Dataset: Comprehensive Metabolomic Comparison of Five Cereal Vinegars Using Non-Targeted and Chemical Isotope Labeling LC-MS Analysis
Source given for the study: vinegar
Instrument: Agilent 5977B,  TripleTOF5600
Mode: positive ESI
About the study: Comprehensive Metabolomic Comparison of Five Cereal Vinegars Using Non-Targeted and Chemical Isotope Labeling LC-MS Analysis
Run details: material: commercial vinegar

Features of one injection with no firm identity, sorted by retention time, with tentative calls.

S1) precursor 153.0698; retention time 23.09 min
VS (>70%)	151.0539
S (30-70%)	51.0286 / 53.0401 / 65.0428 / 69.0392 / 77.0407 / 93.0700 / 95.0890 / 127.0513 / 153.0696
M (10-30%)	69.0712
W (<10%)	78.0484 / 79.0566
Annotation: Ion formula probably C12H9+.

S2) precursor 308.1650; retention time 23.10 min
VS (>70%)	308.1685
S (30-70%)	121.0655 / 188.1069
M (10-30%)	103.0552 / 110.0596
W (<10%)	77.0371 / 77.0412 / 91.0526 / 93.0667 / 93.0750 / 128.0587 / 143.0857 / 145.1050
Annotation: Small ions: 143.0857 C11H11+, 103.0552 C8H7+. Formula candidates: C20H22NO2+, score 0.89. Top candidate: [M+H]+ of C20H21NO2.

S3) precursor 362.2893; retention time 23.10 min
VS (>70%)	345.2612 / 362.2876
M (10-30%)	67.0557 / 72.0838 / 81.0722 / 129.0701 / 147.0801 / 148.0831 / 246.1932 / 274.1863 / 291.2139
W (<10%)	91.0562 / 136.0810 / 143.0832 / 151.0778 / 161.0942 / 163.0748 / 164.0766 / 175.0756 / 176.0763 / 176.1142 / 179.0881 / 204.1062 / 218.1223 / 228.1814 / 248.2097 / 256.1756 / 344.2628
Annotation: Ion formula probably C22H37N2O2+. What was isolated is the M+1 isotope of that ion.

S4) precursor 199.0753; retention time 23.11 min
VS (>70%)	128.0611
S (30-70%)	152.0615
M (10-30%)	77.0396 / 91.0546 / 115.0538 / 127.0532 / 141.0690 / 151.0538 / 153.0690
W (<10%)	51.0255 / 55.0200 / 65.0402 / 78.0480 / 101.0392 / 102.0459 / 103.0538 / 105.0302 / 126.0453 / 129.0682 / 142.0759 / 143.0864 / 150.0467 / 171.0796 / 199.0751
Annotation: Ion formula C13H11O2+; adduct and structure open. This scan alone may not settle the call.

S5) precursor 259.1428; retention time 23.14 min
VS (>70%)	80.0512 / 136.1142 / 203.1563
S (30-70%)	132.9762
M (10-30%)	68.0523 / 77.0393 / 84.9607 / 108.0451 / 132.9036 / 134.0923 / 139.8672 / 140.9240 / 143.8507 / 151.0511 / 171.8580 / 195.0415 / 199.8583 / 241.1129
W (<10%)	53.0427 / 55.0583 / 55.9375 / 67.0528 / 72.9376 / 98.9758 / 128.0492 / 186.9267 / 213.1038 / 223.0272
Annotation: Ion formula probably C15H19N2O2+. This scan alone may not settle the call. Some main peaks are unassigned, so the spectrum may be mixed.

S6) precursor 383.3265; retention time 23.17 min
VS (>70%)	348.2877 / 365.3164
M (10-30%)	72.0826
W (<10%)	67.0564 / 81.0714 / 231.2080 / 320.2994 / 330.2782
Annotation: Mass differences fit H2O to 365.3164. C22H43N2O3+; most likely C22H42N2O3 as [M+H]+. No structure assigned. This scan alone may not settle the call. Estimated probability 0.92.

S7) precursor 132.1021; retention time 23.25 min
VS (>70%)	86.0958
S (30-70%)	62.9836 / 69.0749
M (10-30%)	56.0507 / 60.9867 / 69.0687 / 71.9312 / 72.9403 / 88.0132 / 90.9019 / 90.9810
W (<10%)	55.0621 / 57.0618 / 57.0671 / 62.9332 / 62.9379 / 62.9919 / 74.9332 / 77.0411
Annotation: Mass differences fit CH2O2 to 86.0958. C6H14NO2+; most likely C6H13NO2 as [M+H]+. No structure assigned. Some main peaks are unassigned, so the spectrum may be mixed.

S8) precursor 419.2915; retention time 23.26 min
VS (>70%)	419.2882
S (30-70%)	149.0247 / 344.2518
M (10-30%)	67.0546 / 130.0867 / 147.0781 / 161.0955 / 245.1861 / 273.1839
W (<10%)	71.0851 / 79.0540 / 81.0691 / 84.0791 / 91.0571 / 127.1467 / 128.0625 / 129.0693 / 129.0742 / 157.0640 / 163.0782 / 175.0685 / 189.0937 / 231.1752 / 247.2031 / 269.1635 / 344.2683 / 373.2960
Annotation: Small ions: 79.0540 C6H7+, 71.0851 C5H11+, 67.0546 C5H7+.

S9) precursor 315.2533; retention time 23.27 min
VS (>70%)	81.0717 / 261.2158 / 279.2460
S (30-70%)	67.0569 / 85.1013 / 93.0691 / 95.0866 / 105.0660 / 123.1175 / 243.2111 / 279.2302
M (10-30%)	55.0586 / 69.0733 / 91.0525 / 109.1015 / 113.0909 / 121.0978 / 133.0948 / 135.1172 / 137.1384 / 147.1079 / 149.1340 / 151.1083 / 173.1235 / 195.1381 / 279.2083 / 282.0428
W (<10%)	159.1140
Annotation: C18H35O4+; most likely C18H34O4 as [M+H]+. No structure assigned. Some main peaks are unassigned, so the spectrum may be mixed.

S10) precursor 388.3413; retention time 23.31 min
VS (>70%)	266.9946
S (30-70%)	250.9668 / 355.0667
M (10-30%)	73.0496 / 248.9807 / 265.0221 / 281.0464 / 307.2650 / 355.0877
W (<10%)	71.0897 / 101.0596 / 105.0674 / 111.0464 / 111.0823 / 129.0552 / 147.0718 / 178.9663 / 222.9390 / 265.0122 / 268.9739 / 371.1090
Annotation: Reads as siloxane background ion. Estimated probability 0.95.

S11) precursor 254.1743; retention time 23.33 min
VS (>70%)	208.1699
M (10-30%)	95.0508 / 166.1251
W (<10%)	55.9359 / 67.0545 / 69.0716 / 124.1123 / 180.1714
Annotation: Mass differences fit CH2O2 to 208.1699. C14H24NO3+; most likely C14H23NO3 as [M+H]+. No structure assigned. Estimated probability 0.85.
Candidates for C14H23NO3 [M+H]+, with the chance of each: CC(C)C1CC(C2CC(C(C)C)C(=O)O2)NC1=O (0.07); CC(C)CC(NC1=CC(=O)CC(C)(C)C1)C(=O)O (in silico) (0.03); not listed (0.90)

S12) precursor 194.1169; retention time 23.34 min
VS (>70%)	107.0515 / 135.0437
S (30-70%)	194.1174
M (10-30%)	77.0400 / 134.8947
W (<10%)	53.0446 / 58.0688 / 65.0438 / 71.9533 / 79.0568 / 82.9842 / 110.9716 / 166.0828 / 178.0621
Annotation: Mass differences fit C3H9N to 135.0437. Ion formula probably C11H16NO2+. The call may need more than this one scan.

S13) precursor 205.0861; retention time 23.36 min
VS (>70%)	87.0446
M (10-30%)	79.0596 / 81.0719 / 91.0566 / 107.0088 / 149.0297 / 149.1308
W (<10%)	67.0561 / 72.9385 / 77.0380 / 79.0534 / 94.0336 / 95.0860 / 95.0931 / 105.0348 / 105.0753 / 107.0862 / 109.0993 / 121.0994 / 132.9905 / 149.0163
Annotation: Ion formula probably C12H13O3+. Some main peaks are unassigned, so the spectrum may be mixed.

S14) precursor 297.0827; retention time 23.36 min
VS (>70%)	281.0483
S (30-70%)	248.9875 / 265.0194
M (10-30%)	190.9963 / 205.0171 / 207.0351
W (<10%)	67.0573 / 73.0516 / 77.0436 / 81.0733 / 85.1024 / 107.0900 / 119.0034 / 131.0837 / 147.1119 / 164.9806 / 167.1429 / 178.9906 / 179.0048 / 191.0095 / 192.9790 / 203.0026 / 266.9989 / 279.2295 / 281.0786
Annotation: Reads as siloxane background ion. Estimated probability 0.95.

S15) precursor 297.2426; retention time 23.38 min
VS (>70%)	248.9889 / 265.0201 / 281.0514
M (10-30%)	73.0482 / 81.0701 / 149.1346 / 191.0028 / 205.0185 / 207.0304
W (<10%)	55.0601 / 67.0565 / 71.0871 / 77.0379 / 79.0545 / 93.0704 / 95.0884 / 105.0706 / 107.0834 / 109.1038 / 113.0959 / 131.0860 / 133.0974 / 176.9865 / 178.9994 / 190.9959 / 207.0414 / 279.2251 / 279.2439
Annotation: Reads as siloxane background ion. This scan alone may not settle the call. Estimated probability 0.93.

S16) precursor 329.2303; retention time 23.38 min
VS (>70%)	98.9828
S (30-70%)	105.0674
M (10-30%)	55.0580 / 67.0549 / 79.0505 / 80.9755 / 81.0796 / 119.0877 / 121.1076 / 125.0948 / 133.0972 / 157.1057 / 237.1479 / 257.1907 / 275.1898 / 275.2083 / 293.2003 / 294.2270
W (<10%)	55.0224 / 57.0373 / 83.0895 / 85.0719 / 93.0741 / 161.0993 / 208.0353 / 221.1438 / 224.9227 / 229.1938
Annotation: Small ions: 67.0549 C5H7+.

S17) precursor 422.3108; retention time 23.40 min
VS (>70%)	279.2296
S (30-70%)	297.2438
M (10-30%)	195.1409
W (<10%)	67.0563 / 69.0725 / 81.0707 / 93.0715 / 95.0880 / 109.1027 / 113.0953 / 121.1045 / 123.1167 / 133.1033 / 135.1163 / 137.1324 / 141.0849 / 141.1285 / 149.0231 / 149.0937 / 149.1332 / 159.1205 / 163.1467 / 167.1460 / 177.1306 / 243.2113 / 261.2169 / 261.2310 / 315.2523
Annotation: Ion formula probably C21H44NO7+.

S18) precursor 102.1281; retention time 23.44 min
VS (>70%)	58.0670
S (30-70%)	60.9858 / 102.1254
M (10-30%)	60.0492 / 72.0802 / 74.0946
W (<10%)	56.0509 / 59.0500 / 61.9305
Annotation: Ion formula probably C6H16N+. The call may need more than this one scan. Some main peaks are unassigned, so the spectrum may be mixed.

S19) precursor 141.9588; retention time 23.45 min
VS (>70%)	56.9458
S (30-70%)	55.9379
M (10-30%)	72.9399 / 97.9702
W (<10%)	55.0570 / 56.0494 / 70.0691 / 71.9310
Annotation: Reads as inorganic or metal-containing ion. Estimated probability 0.80.
